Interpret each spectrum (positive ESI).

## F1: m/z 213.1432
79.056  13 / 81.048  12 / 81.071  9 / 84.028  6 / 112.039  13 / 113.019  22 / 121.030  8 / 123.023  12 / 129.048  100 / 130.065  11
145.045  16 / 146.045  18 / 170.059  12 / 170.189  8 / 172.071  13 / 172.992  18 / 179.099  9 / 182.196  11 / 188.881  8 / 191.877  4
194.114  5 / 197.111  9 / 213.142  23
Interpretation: No annotation. Elutes at 5.2 min.

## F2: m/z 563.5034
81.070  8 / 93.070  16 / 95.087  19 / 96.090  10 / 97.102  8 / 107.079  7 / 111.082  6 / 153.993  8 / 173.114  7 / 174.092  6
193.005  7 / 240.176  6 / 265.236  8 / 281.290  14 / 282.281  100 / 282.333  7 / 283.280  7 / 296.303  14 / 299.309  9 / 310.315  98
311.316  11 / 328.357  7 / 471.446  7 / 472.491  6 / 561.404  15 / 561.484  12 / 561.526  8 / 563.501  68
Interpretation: Not annotated. Elutes at 5.4 min.

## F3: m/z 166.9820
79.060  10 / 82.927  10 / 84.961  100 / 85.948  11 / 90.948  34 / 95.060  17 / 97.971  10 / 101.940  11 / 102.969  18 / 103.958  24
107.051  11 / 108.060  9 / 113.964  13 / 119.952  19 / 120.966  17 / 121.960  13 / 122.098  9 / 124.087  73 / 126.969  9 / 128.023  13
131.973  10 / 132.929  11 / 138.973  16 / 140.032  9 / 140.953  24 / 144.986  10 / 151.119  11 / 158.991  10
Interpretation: Neutral losses: CH3NO to 121.960. Elutes at 6.4 min.

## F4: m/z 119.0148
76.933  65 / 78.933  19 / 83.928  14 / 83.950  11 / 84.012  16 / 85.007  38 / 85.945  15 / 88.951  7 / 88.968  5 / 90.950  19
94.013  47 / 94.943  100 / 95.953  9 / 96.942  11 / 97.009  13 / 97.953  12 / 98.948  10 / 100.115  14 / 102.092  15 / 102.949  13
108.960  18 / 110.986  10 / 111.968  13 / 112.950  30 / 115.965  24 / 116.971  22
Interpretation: Reads as inorganic or metal-containing ion. Elutes at 6.5 min.

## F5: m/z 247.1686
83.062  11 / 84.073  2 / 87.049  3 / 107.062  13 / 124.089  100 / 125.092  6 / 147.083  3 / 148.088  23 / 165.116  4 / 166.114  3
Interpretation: Tentative composition C12H19N6+. Elutes at 5.5 min.
Peak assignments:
83.062: C4H7N2+
107.062: C6H7N2+
124.089: C6H10N3+
148.088: C8H10N3+ loss of C4H9N3

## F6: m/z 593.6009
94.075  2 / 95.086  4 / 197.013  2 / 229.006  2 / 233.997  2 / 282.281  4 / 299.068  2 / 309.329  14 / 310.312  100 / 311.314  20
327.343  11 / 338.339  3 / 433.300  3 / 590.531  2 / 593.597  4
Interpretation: Formula candidates: C38H77N2O2+, score 0.36. Elutes at 5.3 min.

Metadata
Listed for the study as a whole: Mus musculus, Trypanosoma cruzi
Instrument: maXis
Preparation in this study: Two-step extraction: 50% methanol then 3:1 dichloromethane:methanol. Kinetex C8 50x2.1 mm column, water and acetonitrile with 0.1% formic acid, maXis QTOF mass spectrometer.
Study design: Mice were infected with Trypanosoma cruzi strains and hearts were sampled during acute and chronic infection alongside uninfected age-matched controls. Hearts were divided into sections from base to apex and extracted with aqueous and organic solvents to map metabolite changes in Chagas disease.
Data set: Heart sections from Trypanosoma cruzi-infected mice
